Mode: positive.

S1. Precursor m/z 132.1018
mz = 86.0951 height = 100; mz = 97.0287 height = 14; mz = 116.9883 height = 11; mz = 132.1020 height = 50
Best ion formula, uncertain: C6H14NO2+. A better scan would help confirm this. Elutes at 3.2 min.

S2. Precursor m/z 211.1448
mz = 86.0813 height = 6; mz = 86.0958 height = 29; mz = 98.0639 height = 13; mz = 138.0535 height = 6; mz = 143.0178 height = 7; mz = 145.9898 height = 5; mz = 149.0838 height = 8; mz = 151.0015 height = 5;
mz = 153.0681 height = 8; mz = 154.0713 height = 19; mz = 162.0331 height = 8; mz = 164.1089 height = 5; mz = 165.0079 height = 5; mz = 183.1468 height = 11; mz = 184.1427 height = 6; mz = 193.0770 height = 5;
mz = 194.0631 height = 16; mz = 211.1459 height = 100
Low-mass fragments fit 86.0958 C5H12N+. Elutes at 3.3 min.

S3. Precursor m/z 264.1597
mz = 98.9732 height = 6; mz = 99.0794 height = 9 assignment = C6H11O+; mz = 111.0746 height = 6; mz = 120.0798 height = 71 assignment = C8H10N+; mz = 148.0835 height = 5; mz = 166.0866 height = 100 assignment = C9H12NO2+ (C6H10O lost); mz = 167.0910 height = 12; mz = 167.9484 height = 5;
mz = 203.0752 height = 5; mz = 218.0840 height = 5; mz = 218.1570 height = 4; mz = 251.1355 height = 4
[M+H]+ of C15H21NO3; a weak lead is Phe-C6:0, CCCCCC(=O)NC(Cc1ccccc1)C(=O)O or something close to it. A better scan would help confirm this. Elutes at 3.3 min.
Possible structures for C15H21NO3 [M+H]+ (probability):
- Phe-C6:0, CCCCCC(=O)NC(Cc1ccccc1)C(=O)O 0.38
- 2-(4-methylpentanoylamino)-3-phenylpropanoic acid, CC(C)CCC(=O)NC(Cc1ccccc1)C(=O)O 0.19
- not listed 0.43

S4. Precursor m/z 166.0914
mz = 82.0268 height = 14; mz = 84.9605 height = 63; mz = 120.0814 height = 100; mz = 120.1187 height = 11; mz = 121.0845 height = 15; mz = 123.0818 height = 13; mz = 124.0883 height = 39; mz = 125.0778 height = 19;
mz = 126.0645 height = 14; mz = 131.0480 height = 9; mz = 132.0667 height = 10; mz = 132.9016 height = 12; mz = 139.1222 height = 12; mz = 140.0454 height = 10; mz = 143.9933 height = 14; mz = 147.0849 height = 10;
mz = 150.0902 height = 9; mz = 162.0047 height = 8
No confident match or formula. Elutes at 3.3 min.

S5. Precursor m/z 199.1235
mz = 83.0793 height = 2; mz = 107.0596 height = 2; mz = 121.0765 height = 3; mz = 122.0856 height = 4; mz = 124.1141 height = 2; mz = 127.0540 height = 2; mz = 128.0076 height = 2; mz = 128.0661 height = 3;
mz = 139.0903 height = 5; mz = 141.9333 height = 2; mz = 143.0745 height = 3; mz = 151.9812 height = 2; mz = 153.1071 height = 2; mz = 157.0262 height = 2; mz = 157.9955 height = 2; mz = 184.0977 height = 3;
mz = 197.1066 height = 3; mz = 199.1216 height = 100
Likely formula C13H14N2 ([M+H]+, ion C13H15N2+). Elutes at 3.4 min.

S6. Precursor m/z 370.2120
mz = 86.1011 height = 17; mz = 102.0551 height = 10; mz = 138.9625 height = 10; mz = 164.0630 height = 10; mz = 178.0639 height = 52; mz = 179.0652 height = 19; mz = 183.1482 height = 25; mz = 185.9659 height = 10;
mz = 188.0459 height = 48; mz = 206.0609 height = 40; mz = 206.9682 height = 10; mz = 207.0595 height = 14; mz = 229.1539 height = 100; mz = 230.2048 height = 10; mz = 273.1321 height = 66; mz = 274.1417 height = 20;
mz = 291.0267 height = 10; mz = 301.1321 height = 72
Low-mass fragments fit 102.0551 C4H8NO2+. Elutes at 3.4 min.

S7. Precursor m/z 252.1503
mz = 97.9910 height = 8; mz = 122.0869 height = 10; mz = 123.0921 height = 66 assignment = C7H11N2+; mz = 130.0652 height = 87 assignment = C9H8N+; mz = 136.0898 height = 12; mz = 146.0612 height = 8; mz = 169.9901 height = 8; mz = 173.1028 height = 10;
mz = 182.0874 height = 5; mz = 188.9454 height = 7; mz = 205.1262 height = 10; mz = 210.9878 height = 10; mz = 233.1190 height = 15; mz = 250.1303 height = 9; mz = 252.1511 height = 100 assignment = precursor
Likely formula C16H17N3 ([M+H]+, ion C16H18N3+). A better scan would help confirm this. Elutes at 3.4 min.

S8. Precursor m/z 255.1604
mz = 98.0835 height = 7; mz = 101.9894 height = 10; mz = 109.1008 height = 62 assignment = C8H13+; mz = 111.0810 height = 7 assignment = C7H11O+; mz = 119.9959 height = 8; mz = 137.0944 height = 23; mz = 139.0744 height = 7 assignment = C8H11O2+; mz = 149.1297 height = 12;
mz = 151.1580 height = 16; mz = 193.0508 height = 8; mz = 195.1391 height = 100 assignment = C12H19O2+ (C2H4O2 lost); mz = 196.1434 height = 19; mz = 197.0083 height = 8; mz = 211.1706 height = 8; mz = 213.9397 height = 8; mz = 215.1246 height = 9;
mz = 237.1477 height = 7 assignment = C14H21O3+ (H2O lost); mz = 240.0260 height = 7
Best ion formula, uncertain: C14H23O4+. Elutes at 3.5 min.

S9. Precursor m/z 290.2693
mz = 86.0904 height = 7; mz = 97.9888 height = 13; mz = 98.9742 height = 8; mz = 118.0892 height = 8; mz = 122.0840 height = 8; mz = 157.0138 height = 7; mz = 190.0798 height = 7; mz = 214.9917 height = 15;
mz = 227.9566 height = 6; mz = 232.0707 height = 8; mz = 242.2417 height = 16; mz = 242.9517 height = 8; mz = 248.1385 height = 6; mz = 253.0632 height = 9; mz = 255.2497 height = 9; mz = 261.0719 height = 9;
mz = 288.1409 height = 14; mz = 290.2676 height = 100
Best ion formula, uncertain: C16H36NO3+. A better scan would help confirm this. Elutes at 3.7 min.

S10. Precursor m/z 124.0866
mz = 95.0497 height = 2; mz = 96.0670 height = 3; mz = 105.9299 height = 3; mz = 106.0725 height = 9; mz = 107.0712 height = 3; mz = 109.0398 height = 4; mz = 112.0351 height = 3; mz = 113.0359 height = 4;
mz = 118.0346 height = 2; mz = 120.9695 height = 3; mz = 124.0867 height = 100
Best ion formula, uncertain: C6H10N3+. A better scan would help confirm this. Elutes at 3.8 min.

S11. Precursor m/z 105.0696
mz = 79.0346 height = 4; mz = 79.0549 height = 19 assignment = C6H7+ (C2H2 lost); mz = 103.0539 height = 14; mz = 105.0705 height = 100 assignment = precursor
Best ion formula, uncertain: C8H9+. Elutes at 3.8 min.
Possible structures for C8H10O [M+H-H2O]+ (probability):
- 1-Phenylethanol, CC(O)c1ccccc1 0.12
- 2-Methylbenzyl alcohol, Cc1ccccc1CO 0.08
- 1-ethenylcyclohexa-2,4-dien-1-ol, C=CC1(O)C=CC=CC1 0.08
- 4-Methylbenzyl alcohol, Cc1ccc(CO)cc1 0.04
- not listed 0.68

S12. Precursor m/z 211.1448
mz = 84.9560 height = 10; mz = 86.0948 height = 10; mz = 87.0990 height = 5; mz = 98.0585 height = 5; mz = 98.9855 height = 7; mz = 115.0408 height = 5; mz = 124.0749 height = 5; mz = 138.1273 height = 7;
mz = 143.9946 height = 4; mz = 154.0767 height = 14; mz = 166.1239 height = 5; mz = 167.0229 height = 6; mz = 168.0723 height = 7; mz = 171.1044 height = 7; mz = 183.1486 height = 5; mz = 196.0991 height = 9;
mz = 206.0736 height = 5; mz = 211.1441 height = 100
Likely formula C11H18N2O2 ([M+H]+, ion C11H19N2O2+). Elutes at 3.9 min.

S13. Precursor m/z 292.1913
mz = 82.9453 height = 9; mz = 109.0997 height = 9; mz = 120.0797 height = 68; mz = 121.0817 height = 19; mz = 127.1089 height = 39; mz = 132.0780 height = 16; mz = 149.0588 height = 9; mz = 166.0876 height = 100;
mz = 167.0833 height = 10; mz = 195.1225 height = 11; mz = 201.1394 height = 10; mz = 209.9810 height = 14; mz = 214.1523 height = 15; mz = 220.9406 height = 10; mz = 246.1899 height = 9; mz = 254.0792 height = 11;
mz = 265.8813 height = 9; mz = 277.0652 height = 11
Likely formula C17H25NO3 ([M+H]+, ion C17H26NO3+). Elutes at 3.9 min.

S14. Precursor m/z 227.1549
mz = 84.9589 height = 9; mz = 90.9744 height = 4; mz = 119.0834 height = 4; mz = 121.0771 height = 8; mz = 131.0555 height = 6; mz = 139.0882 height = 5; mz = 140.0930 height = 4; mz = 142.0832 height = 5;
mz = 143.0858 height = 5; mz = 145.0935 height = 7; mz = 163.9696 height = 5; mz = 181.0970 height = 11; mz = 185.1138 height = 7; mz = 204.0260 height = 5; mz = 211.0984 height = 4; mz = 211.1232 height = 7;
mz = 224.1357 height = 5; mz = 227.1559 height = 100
Low-mass fragments fit 143.0858 C11H11+. Elutes at 3.9 min.

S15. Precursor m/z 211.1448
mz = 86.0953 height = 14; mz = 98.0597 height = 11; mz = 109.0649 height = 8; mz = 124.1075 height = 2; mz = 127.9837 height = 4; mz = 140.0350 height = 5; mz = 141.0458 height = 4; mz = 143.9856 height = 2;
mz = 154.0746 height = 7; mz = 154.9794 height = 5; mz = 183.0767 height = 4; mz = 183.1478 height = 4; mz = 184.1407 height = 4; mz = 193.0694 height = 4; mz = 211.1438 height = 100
Likely formula C11H18N2O2 ([M+H]+, ion C11H19N2O2+). Elutes at 4.4 min.

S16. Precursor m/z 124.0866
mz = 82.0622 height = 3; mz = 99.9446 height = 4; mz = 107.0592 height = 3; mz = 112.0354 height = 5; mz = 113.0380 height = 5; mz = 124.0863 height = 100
Best ion formula, uncertain: C6H10N3+. Elutes at 4.6 min.

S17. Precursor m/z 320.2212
mz = 82.9507 height = 4; mz = 85.1002 height = 9 assignment = C6H13+; mz = 120.0817 height = 52 assignment = C8H10N+; mz = 121.0858 height = 8; mz = 137.1312 height = 5; mz = 155.1453 height = 4; mz = 164.9383 height = 4; mz = 166.0862 height = 100 assignment = C9H12NO2+;
mz = 167.0931 height = 9; mz = 197.1284 height = 5; mz = 252.1143 height = 10; mz = 260.0533 height = 5; mz = 281.0938 height = 6; mz = 302.0701 height = 6
Likely formula C19H29NO3 ([M+H]+, ion C19H30NO3+). A better scan would help confirm this. Elutes at 4.6 min.
Possible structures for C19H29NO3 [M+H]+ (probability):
- Phe-C10:0, CCCCCCCCCC(=O)NC(Cc1ccccc1)C(=O)O 0.29
- not listed 0.71

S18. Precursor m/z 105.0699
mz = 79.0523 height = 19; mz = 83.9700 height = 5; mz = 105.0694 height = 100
Composition C8H9+; not identified further. A better scan would help confirm this. Elutes at 4.8 min.

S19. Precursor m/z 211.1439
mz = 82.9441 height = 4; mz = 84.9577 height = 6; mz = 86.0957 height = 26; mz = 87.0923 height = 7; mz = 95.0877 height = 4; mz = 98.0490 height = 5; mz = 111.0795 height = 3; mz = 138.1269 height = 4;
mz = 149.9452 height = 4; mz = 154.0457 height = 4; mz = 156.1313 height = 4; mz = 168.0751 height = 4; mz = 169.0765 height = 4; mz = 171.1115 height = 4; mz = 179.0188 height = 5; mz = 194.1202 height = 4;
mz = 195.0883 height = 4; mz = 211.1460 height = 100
Candidate ion formulas, none certain: C11H19N2O2+ 0.51. Assuming C11H19N2O2+: main product ions: 138.1269 C9H16N+, 111.0795 C7H11O+, 87.0923 C4H11N2+, 86.0957 C5H12N+. Elutes at 4.9 min.

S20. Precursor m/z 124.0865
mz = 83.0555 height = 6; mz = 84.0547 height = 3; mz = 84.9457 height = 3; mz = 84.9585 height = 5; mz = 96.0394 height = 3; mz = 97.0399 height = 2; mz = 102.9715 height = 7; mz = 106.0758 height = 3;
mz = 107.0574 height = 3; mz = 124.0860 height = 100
Best ion formula, uncertain: C6H10N3+. A better scan would help confirm this. Elutes at 5.1 min.

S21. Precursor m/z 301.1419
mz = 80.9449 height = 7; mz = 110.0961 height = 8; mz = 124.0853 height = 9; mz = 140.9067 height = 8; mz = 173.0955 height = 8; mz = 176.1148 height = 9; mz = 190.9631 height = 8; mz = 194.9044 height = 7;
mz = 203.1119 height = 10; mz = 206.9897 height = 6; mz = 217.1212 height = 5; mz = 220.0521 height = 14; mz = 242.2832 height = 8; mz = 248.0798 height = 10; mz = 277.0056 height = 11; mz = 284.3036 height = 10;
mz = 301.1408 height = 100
Best ion formula, uncertain: C16H22NaO4+. A better scan would help confirm this. Elutes at 5.3 min.

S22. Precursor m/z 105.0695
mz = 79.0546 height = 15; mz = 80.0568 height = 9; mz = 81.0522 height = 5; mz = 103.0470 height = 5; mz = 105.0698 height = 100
Composition C8H9+; not identified further. A better scan would help confirm this. Elutes at 5.4 min.

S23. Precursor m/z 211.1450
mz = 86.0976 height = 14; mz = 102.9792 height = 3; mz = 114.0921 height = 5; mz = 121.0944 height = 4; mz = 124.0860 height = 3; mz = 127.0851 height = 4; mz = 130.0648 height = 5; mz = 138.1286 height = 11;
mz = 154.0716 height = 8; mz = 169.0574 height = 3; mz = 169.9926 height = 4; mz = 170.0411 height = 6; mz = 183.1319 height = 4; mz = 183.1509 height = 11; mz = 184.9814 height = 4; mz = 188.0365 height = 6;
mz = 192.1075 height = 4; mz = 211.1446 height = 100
Composition C11H19N2O2+; not identified further. Elutes at 5.4 min.

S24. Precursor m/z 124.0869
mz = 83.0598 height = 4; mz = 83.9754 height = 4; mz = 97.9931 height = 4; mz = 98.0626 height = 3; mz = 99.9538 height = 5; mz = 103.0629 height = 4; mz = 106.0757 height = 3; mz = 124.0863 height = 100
Composition C6H10N3+; not identified further. A better scan would help confirm this. Elutes at 5.7 min.

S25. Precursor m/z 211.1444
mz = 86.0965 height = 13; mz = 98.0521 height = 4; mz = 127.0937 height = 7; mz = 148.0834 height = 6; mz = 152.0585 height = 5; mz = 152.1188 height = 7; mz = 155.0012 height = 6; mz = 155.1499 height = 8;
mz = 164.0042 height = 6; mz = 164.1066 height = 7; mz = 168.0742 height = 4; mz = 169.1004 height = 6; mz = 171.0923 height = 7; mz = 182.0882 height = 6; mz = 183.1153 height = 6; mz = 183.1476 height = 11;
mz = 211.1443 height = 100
Likely formula C11H18N2O2 ([M+H]+, ion C11H19N2O2+). Elutes at 6.0 min.

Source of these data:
Organism: Escherichia coli
Mass spectrometer: maXis 4G
Preparation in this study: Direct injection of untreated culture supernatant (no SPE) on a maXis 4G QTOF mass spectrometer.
Run details: material: culture supernatant; extract: untreated, no SPE; method: direct injection, maXis 4G; setting: American Gut bloom isolates
Project: AMG Bloom Attack untreated supernatant
Keywords: bloom, bacteria, cultures
